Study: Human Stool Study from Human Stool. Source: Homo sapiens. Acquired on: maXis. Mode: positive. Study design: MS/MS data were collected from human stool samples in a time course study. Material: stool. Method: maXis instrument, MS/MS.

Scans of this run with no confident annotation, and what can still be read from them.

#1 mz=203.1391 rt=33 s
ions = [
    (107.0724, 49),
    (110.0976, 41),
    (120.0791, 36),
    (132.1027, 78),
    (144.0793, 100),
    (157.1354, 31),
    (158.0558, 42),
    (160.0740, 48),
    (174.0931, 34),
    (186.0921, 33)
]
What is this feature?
Tentative composition C9H19N2O3+. Much of the strong signal is not assigned to this ion.

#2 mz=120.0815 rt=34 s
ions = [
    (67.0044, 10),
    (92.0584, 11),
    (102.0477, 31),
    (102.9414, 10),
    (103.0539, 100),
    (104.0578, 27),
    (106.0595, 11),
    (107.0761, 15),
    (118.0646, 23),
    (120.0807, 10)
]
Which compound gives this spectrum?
Composition C8H10N+; not identified further. May be an in-source fragment.

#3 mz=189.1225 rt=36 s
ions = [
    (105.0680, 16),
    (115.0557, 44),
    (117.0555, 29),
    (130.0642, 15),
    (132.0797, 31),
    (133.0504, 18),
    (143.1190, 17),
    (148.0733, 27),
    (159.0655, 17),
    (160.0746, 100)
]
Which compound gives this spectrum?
Tentative composition C8H17N2O3+. The call may need more than this one scan. Much of the strong signal is not assigned to this ion.

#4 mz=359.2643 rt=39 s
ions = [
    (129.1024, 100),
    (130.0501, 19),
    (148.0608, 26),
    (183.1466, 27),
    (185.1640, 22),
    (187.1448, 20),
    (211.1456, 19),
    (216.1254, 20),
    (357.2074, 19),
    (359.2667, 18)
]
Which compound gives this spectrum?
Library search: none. Formula: undetermined. Fragments with one fitting formula: 130.0501 C5H8NO3+.

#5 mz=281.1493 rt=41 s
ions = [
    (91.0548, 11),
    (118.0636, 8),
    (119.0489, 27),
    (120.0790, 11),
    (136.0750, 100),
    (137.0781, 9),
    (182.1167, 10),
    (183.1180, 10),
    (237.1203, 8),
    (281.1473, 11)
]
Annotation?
Ion C14H21N2O4+, likely [M+H]+ of C14H20N2O4; structure open. (p = 0.77).
Chance of each structure for C14H20N2O4 [M+H]+: Tyrosyl-Valine, CC(C)C(NC(=O)C(N)Cc1ccc(O)cc1)C(=O)O (0.07); CCCC(NC(=O)C(N)Cc1ccc(O)cc1)C(=O)O (in silico) (0.04); CCCC(N)C(=O)NC(Cc1ccc(O)cc1)C(=O)O (0.03); none of these (0.86)
Fragment ions: 91.0548 = C7H7+ (loss of C7H14N2O4); 119.0489 = C8H7O+ (loss of C6H14N2O3); 136.0750 = C8H10NO+ (loss of C6H11NO3); 182.1167 = C10H16NO2+ (loss of C4H5NO2); 281.1473 = C14H21N2O4+ (precursor)

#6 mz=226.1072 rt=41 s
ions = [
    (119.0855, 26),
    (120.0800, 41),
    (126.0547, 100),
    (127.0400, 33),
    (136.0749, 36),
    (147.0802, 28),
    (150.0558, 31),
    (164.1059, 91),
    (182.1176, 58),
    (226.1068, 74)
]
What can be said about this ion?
Tentative composition C11H16NO4+. (p = 0.80).
Fragment ions: 119.0855 = C9H11+ (loss of C2H5NO4); 120.0800 = C8H10N+ (loss of C3H6O4); 126.0547 = C6H8NO2+ (loss of C5H8O2); 127.0400 = C6H7O3+ (loss of C5H9NO); 136.0749 = C8H10NO+ (loss of C3H6O3); 147.0802 = C10H11O+ (loss of CH5NO3); 150.0558 = C8H8NO2+ (loss of C3H8O2); 164.1059 = C10H14NO+ (loss of CH2O3); 182.1176 = C10H16NO2+ (loss of CO2); 226.1068 = C11H16NO4+ (precursor)

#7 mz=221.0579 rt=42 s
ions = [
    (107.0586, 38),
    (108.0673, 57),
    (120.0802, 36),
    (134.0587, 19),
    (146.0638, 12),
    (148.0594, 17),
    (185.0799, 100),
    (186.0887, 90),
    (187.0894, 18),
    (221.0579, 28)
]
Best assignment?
Tentative composition C10H10ClN4+. A better scan would help confirm this.

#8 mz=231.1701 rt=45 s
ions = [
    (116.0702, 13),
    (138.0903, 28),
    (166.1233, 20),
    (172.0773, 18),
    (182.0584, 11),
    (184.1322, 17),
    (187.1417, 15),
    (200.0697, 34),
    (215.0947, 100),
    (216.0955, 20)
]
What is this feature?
Tentative composition C11H23N2O3+. A better scan would help confirm this. Much of the strong signal is not assigned to this ion.

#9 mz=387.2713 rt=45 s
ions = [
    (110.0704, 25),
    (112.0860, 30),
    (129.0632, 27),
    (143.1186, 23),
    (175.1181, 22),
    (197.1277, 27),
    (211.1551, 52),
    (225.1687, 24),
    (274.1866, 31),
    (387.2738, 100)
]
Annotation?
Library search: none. Ranked ion formulas (unconfirmed): C17H35N6O4+, score 0.10. Fragments with one fitting formula: 143.1186 C7H15N2O+.

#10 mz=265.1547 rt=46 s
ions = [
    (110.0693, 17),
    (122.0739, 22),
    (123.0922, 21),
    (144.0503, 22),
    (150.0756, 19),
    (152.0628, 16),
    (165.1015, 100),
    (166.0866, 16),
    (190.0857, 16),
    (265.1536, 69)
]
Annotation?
Tentative composition C14H21N2O3+. A better scan would help confirm this.

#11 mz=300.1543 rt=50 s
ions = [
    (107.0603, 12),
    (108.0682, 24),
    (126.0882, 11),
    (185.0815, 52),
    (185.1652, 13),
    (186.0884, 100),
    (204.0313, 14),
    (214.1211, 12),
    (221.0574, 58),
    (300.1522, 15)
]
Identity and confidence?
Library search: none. Ranked ion formulas (unconfirmed): C13H22N3O5+, score 0.10. Fragments with one fitting formula: 107.0603 C6H7N2+.

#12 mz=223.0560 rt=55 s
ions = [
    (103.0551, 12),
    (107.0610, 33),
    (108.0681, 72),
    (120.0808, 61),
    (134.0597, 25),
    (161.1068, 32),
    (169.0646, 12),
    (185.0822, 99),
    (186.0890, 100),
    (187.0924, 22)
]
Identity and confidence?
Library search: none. Formula: undetermined. Fragments with one fitting formula: 103.0551 C8H7+.

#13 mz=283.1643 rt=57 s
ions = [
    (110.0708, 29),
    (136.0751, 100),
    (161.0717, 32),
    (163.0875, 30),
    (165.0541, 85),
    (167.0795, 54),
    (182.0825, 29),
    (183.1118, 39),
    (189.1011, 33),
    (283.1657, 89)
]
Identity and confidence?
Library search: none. Formula: undetermined. Fragments with one fitting formula: 110.0708 C5H8N3+. Commonly read as 110.0708 (histidine immonium), though other structures fit.

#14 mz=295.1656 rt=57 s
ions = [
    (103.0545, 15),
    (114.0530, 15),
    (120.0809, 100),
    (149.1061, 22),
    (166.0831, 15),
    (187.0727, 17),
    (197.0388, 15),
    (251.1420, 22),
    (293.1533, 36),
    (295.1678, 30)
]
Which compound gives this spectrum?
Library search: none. Formula: undetermined. Neutral losses: C6H10O4 to 149.1061. Fragments with one fitting formula: 120.0809 C8H10N+, 103.0545 C8H7+. Commonly read as 120.0809 (phenylalanine immonium), though other structures fit.

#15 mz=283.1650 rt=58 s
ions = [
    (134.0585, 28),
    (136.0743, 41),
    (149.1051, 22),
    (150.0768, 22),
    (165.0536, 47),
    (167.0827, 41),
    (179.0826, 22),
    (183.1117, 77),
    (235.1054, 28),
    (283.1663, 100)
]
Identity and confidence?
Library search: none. Ranked ion formulas (unconfirmed): C14H23N2O4+, score 0.09.

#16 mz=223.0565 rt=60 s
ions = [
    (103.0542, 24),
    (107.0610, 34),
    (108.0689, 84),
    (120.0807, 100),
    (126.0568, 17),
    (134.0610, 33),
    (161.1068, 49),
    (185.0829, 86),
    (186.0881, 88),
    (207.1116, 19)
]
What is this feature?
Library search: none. Formula: undetermined.

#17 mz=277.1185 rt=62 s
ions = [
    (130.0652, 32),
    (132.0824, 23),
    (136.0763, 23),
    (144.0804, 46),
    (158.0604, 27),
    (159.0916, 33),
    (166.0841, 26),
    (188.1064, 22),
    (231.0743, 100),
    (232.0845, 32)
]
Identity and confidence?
Tentative composition C14H17N2O4+.

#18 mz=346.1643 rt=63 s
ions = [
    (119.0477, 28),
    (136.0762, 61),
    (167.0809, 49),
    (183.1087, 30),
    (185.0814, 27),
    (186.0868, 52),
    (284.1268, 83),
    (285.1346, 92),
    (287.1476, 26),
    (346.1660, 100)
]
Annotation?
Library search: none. Formula: undetermined.

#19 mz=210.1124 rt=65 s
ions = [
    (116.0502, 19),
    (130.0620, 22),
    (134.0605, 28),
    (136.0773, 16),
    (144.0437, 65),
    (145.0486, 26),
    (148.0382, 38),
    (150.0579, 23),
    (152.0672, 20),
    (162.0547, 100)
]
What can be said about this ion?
Tentative composition C11H16NO3+.

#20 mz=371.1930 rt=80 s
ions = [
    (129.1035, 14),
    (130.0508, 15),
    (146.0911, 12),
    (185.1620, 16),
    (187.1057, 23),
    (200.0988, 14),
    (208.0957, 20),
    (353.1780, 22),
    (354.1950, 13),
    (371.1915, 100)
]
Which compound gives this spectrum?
Tentative composition C16H27N4O6+. Another ion of the same compound would help confirm this.

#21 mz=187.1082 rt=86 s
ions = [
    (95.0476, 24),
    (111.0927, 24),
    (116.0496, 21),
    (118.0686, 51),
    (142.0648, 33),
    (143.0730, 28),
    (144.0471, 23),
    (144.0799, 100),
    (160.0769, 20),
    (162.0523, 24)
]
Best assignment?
Tentative composition C8H15N2O3+. Much of the strong signal is not assigned to this ion.

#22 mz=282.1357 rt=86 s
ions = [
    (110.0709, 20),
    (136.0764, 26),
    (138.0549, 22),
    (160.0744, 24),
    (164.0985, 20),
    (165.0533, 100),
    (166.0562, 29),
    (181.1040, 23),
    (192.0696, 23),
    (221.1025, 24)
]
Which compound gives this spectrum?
Tentative composition C14H20NO5+. A better scan would help confirm this.

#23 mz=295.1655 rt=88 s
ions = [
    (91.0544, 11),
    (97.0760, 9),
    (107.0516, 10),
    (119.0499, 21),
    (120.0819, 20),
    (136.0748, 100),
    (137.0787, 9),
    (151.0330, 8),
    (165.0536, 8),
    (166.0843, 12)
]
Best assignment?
Ion C15H23N2O4+, likely [M+H]+ of C15H22N2O4; structure open. (p = 0.85).
Fragment ions: 91.0544 = C7H7+; 97.0760 = C5H9N2+ (loss of C10H14O4); 119.0499 = C8H7O+ (loss of C7H16N2O3); 120.0819 = C8H10N+ (loss of C7H13NO4); 136.0748 = C8H10NO+ (loss of C7H13NO3); 165.0536 = C9H9O3+ (loss of C6H14N2O)

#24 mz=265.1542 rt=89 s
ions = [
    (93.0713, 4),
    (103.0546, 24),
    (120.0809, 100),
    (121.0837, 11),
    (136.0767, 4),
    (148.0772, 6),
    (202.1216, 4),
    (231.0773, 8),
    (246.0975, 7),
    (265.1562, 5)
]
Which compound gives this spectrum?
Ion C14H21N2O3+, likely [M+H]+ of C14H20N2O3; structure open. (p = 0.83).
Fragment ions: 103.0546 = C8H7+ (loss of C6H14N2O3); 120.0809 = C8H10N+ (loss of C6H11NO3); 202.1216 = C13H16NO+ (loss of CH5NO2); 265.1562 = C14H21N2O3+ (precursor)

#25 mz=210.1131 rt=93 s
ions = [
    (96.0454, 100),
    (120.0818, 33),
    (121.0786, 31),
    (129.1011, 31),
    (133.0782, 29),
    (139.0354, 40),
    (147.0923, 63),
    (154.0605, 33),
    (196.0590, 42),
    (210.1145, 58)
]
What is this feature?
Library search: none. Formula: undetermined. Fragments with one fitting formula: 120.0818 C8H10N+, 96.0454 C5H6NO+. Commonly read as 120.0818 (phenylalanine immonium), though other structures fit.

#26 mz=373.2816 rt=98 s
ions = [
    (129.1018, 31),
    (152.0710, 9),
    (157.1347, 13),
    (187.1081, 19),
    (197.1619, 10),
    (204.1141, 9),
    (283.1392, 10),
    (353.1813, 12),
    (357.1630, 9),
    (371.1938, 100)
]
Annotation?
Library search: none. Formula: undetermined. Fragments with one fitting formula: 157.1347 C8H17N2O+.

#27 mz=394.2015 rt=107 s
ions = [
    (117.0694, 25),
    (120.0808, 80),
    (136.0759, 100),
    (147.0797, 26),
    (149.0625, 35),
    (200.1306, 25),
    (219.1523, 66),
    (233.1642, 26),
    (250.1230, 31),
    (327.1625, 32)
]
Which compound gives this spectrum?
Tentative composition C19H28N3O6+. The call may need more than this one scan. (p = 0.59).
Chance of each structure for C19H27N3O6 [M+H]+: Val-Glu-Phe, CC(C)C(N)C(=O)NC(CCC(=O)O)C(=O)NC(Cc1ccccc1)C(=O)O (0.25); Glu-Val-Phe, CC(C)C(NC(=O)C(N)CCC(=O)O)C(=O)NC(Cc1ccccc1)C(=O)O (0.10); none of these (0.65)
Fragment ions: 117.0694 = C9H9+; 120.0808 = C8H10N+; 136.0759 = C8H10NO+; 147.0797 = C10H11O+; 200.1306 = C13H16N2+•; 233.1642 = C14H21N2O+ (loss of C5H7NO5); 250.1230 = C17H16NO+ (loss of C2H12N2O5)

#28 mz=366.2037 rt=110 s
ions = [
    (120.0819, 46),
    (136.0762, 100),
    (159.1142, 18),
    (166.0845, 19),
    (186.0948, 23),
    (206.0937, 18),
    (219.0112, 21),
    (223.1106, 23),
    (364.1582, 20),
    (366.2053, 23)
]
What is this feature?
Tentative composition C18H28N3O5+. (p = 0.78).
Chance of each structure for C18H27N3O5 [M+H]+: Tyr-Ala-Ile, CCC(C)C(NC(=O)C(C)NC(=O)C(N)Cc1ccc(O)cc1)C(=O)O (0.08); Tyr-Leu-Ala, CC(C)CC(NC(=O)C(N)Cc1ccc(O)cc1)C(=O)NC(C)C(=O)O (0.07); Tyr-Ile-Ala, CCC(C)C(NC(=O)C(N)Cc1ccc(O)cc1)C(=O)NC(C)C(=O)O (0.05); Leu-Tyr-Ala, CC(C)CC(N)C(=O)NC(Cc1ccc(O)cc1)C(=O)NC(C)C(=O)O (0.05); Tyr-Ala-Leu, CC(C)CC(NC(=O)C(C)NC(=O)C(N)Cc1ccc(O)cc1)C(=O)O (0.04); none of these (0.71)
Fragment ions: 120.0819 = C8H10N+; 136.0762 = C8H10NO+; 223.1106 = C16H15O+ (loss of C2H13N3O4); 366.2053 = C18H28N3O5+ (precursor)

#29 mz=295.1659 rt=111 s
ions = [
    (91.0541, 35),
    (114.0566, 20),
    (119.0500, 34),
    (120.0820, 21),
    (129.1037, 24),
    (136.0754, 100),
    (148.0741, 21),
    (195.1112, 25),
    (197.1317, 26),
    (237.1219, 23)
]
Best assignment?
Ion C15H23N2O4+, likely [M+H]+ of C15H22N2O4; structure open. Likely class: Carboxylic acids and derivatives. (p = 0.87).
Chance of each structure for C15H22N2O4 [M+H]+: 2-(6-aminohexanoylamino)-3-(4-hydroxyphenyl)propanoic acid, NCCCCCC(=O)NC(Cc1ccc(O)cc1)C(=O)O (0.25); H-Tyr-Ile-OH, CCC(C)C(NC(=O)C(N)Cc1ccc(O)cc1)C(=O)O (0.06); H-Tyr-Leu-OH, CC(C)CC(NC(=O)C(N)Cc1ccc(O)cc1)C(=O)O (0.04); H-Leu-Tyr-OH, CC(C)CC(N)C(=O)NC(Cc1ccc(O)cc1)C(=O)O (0.04); none of these (0.61)
Fragment ions: 91.0541 = C7H7+; 119.0500 = C8H7O+ (loss of C7H16N2O3); 120.0820 = C8H10N+ (loss of C7H13NO4); 136.0754 = C8H10NO+ (loss of C7H13NO3); 237.1219 = C12H17N2O3+ (loss of C3H6O)

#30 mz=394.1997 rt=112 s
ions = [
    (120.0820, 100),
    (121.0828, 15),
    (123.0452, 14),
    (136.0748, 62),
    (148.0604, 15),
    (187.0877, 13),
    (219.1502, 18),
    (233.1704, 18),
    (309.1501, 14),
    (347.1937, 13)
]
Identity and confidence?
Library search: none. Formula: undetermined. Fragments with one fitting formula: 123.0452 C7H7O2+, 120.0820 C8H10N+. Commonly read as 120.0820 (phenylalanine immonium), though other structures fit.

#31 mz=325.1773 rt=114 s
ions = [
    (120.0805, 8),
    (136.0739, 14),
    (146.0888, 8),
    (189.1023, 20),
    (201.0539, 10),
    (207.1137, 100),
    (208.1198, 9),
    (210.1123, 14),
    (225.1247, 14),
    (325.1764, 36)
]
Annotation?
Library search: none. Formula: undetermined. Fragments with one fitting formula: 120.0805 C8H10N+.

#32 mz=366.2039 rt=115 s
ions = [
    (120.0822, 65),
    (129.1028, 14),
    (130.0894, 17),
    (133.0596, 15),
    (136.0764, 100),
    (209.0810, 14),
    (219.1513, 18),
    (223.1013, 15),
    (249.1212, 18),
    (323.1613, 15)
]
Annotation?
Tentative composition C18H28N3O5+. A better scan would help confirm this. (p = 0.87).
Chance of each structure for C18H27N3O5 [M+H]+: Tyr-Ala-Leu, CC(C)CC(NC(=O)C(C)NC(=O)C(N)Cc1ccc(O)cc1)C(=O)O (0.12); Tyr-Leu-Ala, CC(C)CC(NC(=O)C(N)Cc1ccc(O)cc1)C(=O)NC(C)C(=O)O (0.10); Tyr-Ile-Ala, CCC(C)C(NC(=O)C(N)Cc1ccc(O)cc1)C(=O)NC(C)C(=O)O (0.05); Leu-Tyr-Ala, CC(C)CC(N)C(=O)NC(Cc1ccc(O)cc1)C(=O)NC(C)C(=O)O (0.04); Ile-Tyr-Ala, CCC(C)C(N)C(=O)NC(Cc1ccc(O)cc1)C(=O)NC(C)C(=O)O (0.04); none of these (0.65)
Fragment ions: 129.1028 = C6H13N2O+; 136.0764 = C8H10NO+; 209.0810 = C11H13O4+ (loss of C7H15N3O); 323.1613 = C16H23N2O5+ (loss of C2H5N)

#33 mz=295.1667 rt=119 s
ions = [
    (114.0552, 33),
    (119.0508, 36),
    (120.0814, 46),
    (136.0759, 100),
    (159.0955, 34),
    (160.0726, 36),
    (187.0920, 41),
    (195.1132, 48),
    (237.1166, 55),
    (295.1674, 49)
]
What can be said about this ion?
Tentative composition C15H23N2O4+. A better scan would help confirm this.

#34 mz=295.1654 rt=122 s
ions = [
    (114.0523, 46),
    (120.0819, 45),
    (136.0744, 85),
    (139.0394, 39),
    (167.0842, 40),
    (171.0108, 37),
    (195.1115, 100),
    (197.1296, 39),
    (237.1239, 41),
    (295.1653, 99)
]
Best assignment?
Composition C15H23N2O4+; not identified further. A better scan would help confirm this.
